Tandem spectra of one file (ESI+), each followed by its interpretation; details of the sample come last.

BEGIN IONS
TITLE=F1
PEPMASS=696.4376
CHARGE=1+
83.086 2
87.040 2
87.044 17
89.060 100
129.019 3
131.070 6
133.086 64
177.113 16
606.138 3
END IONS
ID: [M+NH4]+ of C30H62O16, probably HO-PEG15-OH, OCCOCCOCCOCCOCCOCCOCCOCCOCCOCCOCCOCCOCCOCCOCCO. Class: Organooxygen compounds. Eluted at 4.9 min.
Candidates for C30H62O16 [M+NH4]+, with the chance of each: 88% HO-PEG15-OH, OCCOCCOCCOCCOCCOCCOCCOCCOCCOCCOCCOCCOCCOCCOCCO; 12% none of these
Peak assignments: 177.113 = C8H17O4+; 133.086 = C6H13O3+; 131.070 = C6H11O3+; 89.060 = C4H9O2+; 87.044 = C4H7O2+

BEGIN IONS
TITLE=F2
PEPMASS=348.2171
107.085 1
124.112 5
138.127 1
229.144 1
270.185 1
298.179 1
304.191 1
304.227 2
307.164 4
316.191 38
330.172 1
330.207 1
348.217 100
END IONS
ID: Likely formula C20H29NO4 ([M+H]+, ion C20H30NO4+). Eluted at 4.9 min.
Peak assignments: 348.217 = C20H30NO4+ precursor; 316.191 = C19H26NO3+ (CH4O lost); 304.227 = C19H30NO2+ (CO2 lost); 124.112 = C8H14N+

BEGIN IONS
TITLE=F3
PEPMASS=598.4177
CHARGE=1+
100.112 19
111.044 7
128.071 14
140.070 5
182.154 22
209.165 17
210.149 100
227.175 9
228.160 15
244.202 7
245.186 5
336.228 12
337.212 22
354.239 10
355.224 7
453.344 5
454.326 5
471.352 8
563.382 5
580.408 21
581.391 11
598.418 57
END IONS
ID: Likely formula C30H55N5O7 ([M+H]+, ion C30H56N5O7+). Eluted at 4.9 min.
Peak assignments: 598.418 = C30H56N5O7+ precursor; 581.391 = C30H53N4O7+ (NH3 lost); 580.408 = C30H54N5O6+ (H2O lost); 563.382 = C30H51N4O6+ (H2O + NH3 lost); 453.344 = C24H45N4O4+; 355.224 = C18H31N2O5+; 354.239 = C18H32N3O4+; 337.212 = C18H29N2O4+; 336.228 = C18H30N3O3+; 245.186 = C12H25N2O3+; 244.202 = C12H26N3O2+; 228.160 = C12H22NO3+; 227.175 = C12H23N2O2+; 210.149 = C12H20NO2+; 209.165 = C12H21N2O+; 182.154 = C11H20NO+; 140.070 = C7H10NO2+; 128.071 = C6H10NO2+; 111.044 = C6H7O2+; 100.112 = C6H14N+

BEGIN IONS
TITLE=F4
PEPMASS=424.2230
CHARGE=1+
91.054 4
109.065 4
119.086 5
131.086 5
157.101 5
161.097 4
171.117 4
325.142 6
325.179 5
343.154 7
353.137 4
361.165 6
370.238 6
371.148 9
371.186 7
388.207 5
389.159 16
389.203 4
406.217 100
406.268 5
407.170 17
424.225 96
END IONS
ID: Low-mass fragments fit 157.101 C12H13+, 131.086 C10H11+. Eluted at 5.0 min.

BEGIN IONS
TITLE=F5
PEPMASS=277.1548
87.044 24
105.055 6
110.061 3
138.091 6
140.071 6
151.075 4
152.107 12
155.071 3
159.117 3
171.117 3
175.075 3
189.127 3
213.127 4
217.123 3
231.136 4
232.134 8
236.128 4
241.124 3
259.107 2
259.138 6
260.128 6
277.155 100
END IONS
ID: The ion is C15H21N2O3+. This scan alone may not settle the call. Eluted at 5.0 min.
Peak assignments: 277.155 = C15H21N2O3+ precursor; 260.128 = C15H18NO3+ (NH3 lost); 236.128 = C13H18NO3+ (C2H3N lost); 232.134 = C14H18NO2+ (CH3NO lost); 217.123 = C14H17O2+ (CH4N2O lost); 189.127 = C13H17O+ (C2H4N2O2 lost); 175.075 = C11H11O2+; 171.117 = C13H15+; 159.117 = C12H15+; 155.071 = C8H11O3+; 152.107 = C9H14NO+; 151.075 = C9H11O2+; 140.071 = C7H10NO2+; 138.091 = C8H12NO+; 110.061 = C6H8NO+; 105.055 = C4H9O3+; 87.044 = C4H7O2+

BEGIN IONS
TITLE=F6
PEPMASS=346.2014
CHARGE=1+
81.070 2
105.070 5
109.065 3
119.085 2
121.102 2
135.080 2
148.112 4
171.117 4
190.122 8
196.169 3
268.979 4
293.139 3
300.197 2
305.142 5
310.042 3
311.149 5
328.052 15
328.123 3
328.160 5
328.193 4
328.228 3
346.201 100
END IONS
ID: Tentative composition C20H28NO4+. Eluted at 5.0 min.
Peak assignments: 346.201 = C20H28NO4+ precursor; 196.169 = C12H22NO+; 190.122 = C12H16NO+; 171.117 = C13H15+; 148.112 = C10H14N+; 135.080 = C9H11O+; 121.102 = C9H13+; 119.085 = C9H11+; 109.065 = C7H9O+; 105.070 = C8H9+; 81.070 = C6H9+

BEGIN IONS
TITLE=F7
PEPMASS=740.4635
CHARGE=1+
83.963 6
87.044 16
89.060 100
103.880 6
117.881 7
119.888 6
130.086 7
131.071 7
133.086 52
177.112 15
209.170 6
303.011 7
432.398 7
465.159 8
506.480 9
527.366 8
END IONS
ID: [M+NH4]+ of C32H66O17, probably HO-PEG16-OH, OCCOCCOCCOCCOCCOCCOCCOCCOCCOCCOCCOCCOCCOCCOCCOCCO. Eluted at 5.0 min.
Candidates for C32H66O17 [M+NH4]+, with the chance of each: 80% HO-PEG16-OH, OCCOCCOCCOCCOCCOCCOCCOCCOCCOCCOCCOCCOCCOCCOCCOCCO; 20% none of these
Peak assignments: 177.112 = C8H17O4+; 133.086 = C6H13O3+; 131.071 = C6H11O3+; 89.060 = C4H9O2+; 87.044 = C4H7O2+

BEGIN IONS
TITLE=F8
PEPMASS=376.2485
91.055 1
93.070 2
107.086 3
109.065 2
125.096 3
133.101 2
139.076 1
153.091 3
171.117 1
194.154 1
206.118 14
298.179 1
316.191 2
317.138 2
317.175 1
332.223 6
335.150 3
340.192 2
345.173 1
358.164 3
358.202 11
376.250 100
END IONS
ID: Tentative composition C22H34NO4+. Eluted at 5.1 min.
Peak assignments: 376.250 = C22H34NO4+ precursor; 332.223 = C20H30NO3+ (C2H4O lost); 317.175 = C19H25O4+ (C3H9N lost); 316.191 = C19H26NO3+ (C3H8O lost); 206.118 = C12H16NO2+; 194.154 = C12H20NO+; 171.117 = C13H15+; 153.091 = C9H13O2+; 139.076 = C8H11O2+; 133.101 = C10H13+; 125.096 = C8H13O+; 109.065 = C7H9O+; 107.086 = C8H11+; 93.070 = C7H9+; 91.055 = C7H7+

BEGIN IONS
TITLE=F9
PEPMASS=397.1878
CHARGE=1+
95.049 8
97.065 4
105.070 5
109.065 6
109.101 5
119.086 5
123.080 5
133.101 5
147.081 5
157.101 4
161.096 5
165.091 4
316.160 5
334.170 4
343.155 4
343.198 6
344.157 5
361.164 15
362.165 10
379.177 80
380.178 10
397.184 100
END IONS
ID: Precursor loses H2O to 379.177. Low-mass fragments fit 165.091 C10H13O2+, 157.101 C12H13+, 133.101 C10H13+, 123.080 C8H11O+, 119.086 C9H11+, 109.101 C8H13+, 109.065 C7H9O+, 105.070 C8H9+, 97.065 C6H9O+, 95.049 C6H7O+. Eluted at 5.1 min.

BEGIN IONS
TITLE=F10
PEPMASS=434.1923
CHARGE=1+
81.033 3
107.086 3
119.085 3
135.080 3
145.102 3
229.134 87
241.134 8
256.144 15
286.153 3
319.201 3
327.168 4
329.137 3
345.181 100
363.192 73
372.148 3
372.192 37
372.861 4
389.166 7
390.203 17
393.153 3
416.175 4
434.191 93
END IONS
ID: Precursor loses CO2 to 390.203. Candidate ion formulas, none certain: C21H28N3O7+ (score 0.61, explains 91%). If right, neutral C21H27N3O7, [M+H]+. If C21H28N3O7+: fragments: 390.203 C20H28N3O5+, 372.192 C20H26N3O4+, 363.192 C19H27N2O5+, 345.181 C19H25N2O4+, 256.144 C15H18N3O+, 241.134 C15H17N2O+, 229.134 C14H17N2O+. Eluted at 5.1 min.

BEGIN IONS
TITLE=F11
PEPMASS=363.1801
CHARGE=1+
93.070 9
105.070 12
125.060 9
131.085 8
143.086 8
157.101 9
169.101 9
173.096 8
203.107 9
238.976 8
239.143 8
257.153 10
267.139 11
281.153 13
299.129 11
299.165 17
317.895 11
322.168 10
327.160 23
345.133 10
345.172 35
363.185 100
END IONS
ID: Precursor loses 2 H2O to 327.160, CH2O2 + H2O to 299.165. Low-mass fragments fit 169.101 C13H13+, 157.101 C12H13+, 143.086 C11H11+, 131.085 C10H11+, 125.060 C7H9O2+, 105.070 C8H9+, 93.070 C7H9+. Eluted at 5.1 min.

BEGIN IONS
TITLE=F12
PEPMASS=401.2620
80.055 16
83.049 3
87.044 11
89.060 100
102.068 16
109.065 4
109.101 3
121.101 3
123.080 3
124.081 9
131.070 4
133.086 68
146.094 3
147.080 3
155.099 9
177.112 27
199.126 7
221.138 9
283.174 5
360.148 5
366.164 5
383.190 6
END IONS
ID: Low-mass fragments fit 133.086 C6H13O3+, 89.060 C4H9O2+, 87.044 C4H7O2+. Possible markers: 133.086 (polyethylene glycol unit), 89.060 (polyethylene glycol unit). Eluted at 5.2 min.

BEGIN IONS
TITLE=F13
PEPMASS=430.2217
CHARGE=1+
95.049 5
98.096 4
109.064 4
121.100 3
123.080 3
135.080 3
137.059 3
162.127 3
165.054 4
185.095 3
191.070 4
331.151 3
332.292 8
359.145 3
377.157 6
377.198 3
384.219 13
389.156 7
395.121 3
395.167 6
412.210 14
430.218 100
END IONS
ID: Precursor loses H2O to 412.210. Low-mass fragments fit 109.064 C7H9O+, 98.096 C6H12N+, 95.049 C6H7O+. Eluted at 5.2 min.

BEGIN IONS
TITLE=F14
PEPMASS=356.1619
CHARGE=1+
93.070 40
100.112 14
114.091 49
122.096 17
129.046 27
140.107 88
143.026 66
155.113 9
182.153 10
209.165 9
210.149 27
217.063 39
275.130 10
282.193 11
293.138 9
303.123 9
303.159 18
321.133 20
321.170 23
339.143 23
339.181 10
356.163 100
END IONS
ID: Reads as calcium adduct ion (CaC15H28N2O5+). Eluted at 5.2 min.

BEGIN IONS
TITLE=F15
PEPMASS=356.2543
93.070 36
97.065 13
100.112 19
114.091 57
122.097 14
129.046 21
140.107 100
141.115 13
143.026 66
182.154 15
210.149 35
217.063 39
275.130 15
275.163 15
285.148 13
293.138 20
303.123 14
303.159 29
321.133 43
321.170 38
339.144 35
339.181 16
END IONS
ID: Tentative composition C18H34N3O4+. Eluted at 5.2 min.

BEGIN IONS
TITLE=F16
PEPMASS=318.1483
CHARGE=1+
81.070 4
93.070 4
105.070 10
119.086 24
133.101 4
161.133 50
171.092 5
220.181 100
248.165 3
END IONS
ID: Low-mass fragments fit 171.092 C11H11N2+, 161.133 C12H17+, 119.086 C9H11+, 105.070 C8H9+. Candidate ion formulas, none certain: C13H24N3O4S+ (score 0.39, explains 79%). Eluted at 5.3 min.

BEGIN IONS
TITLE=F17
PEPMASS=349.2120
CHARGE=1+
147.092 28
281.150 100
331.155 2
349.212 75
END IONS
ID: Tentative composition C19H29N2O4+. Eluted at 5.3 min.
Peak assignments: 349.212 = C19H29N2O4+ precursor; 281.150 = C14H21N2O4+ (C5H8 lost); 147.092 = C9H11N2+

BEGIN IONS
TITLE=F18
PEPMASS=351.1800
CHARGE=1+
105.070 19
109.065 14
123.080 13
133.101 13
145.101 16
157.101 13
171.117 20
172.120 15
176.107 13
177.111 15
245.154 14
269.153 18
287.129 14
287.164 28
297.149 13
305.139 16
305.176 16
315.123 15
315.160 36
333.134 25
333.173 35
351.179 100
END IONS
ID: Likely formula C19H26O6 ([M+H]+, ion C19H27O6+). Eluted at 5.4 min.
Peak assignments: 351.179 = C19H27O6+ precursor; 315.160 = C19H23O4+ (2 H2O lost); 305.139 = C17H21O5+ (C2H6O lost); 297.149 = C19H21O3+ (3 H2O lost); 287.164 = C18H23O3+ (CH2O2 + H2O lost); 269.153 = C18H21O2+ (CH6O4 lost); 245.154 = C16H21O2+; 171.117 = C13H15+; 157.101 = C12H13+; 145.101 = C11H13+; 133.101 = C10H13+; 123.080 = C8H11O+; 109.065 = C7H9O+; 105.070 = C8H9+

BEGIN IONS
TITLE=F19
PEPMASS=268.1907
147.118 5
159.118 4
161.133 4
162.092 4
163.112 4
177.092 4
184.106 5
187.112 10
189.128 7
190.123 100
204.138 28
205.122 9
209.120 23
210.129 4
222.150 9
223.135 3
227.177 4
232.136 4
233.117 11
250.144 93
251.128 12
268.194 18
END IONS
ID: Tentative composition C15H26NO3+. Eluted at 5.4 min.

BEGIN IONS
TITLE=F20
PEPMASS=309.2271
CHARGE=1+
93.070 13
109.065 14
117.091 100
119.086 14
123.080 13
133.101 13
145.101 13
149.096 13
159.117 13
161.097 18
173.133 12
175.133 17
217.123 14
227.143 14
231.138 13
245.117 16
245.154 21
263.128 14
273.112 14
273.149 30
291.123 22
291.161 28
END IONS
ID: Tentative composition C15H33O6+. Eluted at 5.5 min.
Candidates for C15H32O6 [M+H]+, with the chance of each: 13% PPG (5), CC(O)COC(C)COC(C)COC(C)COC(C)CO; 4% 2-[2-(2-hydroxypropoxy)propoxy]-7-methyloctane-1,5,7-triol, CC(O)COC(C)COC(CO)CCC(O)CC(C)(C)O; 83% none of these
Peak assignments: 175.133 = C9H19O3+; 161.097 = C11H13O+; 159.117 = C12H15+; 149.096 = C10H13O+; 145.101 = C11H13+; 133.101 = C10H13+; 123.080 = C8H11O+; 119.086 = C9H11+; 117.091 = C6H13O2+; 109.065 = C7H9O+; 93.070 = C7H9+

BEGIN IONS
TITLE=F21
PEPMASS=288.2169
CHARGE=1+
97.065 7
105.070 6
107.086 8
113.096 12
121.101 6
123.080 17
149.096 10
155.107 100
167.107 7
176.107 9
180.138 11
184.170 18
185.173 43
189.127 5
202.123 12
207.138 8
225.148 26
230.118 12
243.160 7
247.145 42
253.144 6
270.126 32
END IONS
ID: Tentative composition C15H30NO4+. Eluted at 5.5 min.
Peak assignments: 243.160 = C13H23O4+ (C2H7N lost); 225.148 = C13H21O3+ (C2H9NO lost); 207.138 = C13H19O2+ (C2H11NO2 lost); 189.127 = C13H17O+ (C2H13NO3 lost); 184.170 = C11H22NO+; 155.107 = C9H15O2+; 149.096 = C10H13O+; 123.080 = C8H11O+; 121.101 = C9H13+; 113.096 = C7H13O+; 107.086 = C8H11+; 105.070 = C8H9+; 97.065 = C6H9O+

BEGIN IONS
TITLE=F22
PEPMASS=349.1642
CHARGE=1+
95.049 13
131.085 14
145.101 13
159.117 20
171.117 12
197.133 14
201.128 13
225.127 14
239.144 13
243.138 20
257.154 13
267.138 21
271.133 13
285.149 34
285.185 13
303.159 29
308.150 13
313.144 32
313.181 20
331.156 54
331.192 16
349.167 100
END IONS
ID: Likely formula C19H24O6 ([M+H]+, ion C19H25O6+). Eluted at 5.6 min.
Candidates for C19H24O6 [M+H]+, with the chance of each: 5% Abybetaomicin H, CC1CC(C)C(=O)C2=C3OC4C(C)CC3(OC2=O)C(CCC1=O)C4O; 5% Abyssomicin I, CC1CCC(=O)C2=C3OC4(C)C(C)CC3(OC2=O)C(C=CC1O)C4O; 5% Eurycomalactone, CC1=CC(=O)C(O)C2(C)C1CC(=O)C1(C)C3C(=O)OC(C3C)C(O)C12; 85% none of these
Peak assignments: 349.167 = C19H25O6+ precursor; 313.144 = C19H21O4+ (2 H2O lost); 303.159 = C18H23O4+ (CH2O2 lost); 285.149 = C18H21O3+ (CH2O2 + H2O lost); 271.133 = C17H19O3+ (C2H6O3 lost); 267.138 = C18H19O2+ (CH6O4 lost); 257.154 = C17H21O2+ (C2H4O4 lost); 243.138 = C16H19O2+; 239.144 = C17H19O+; 225.127 = C16H17O+; 201.128 = C14H17O+; 197.133 = C15H17+; 171.117 = C13H15+; 159.117 = C12H15+; 145.101 = C11H13+; 131.085 = C10H11+; 95.049 = C6H7O+

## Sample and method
Source given for the study: environmental samples
MS platform: Q Exactive
Preparation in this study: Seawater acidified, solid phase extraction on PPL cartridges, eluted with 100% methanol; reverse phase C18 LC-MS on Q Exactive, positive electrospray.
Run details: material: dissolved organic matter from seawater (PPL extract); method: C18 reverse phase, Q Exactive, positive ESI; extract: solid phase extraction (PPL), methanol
Dataset: Lab ETNP 2017 and 2018
Keywords: DOM, marine metabolomes
MassIVE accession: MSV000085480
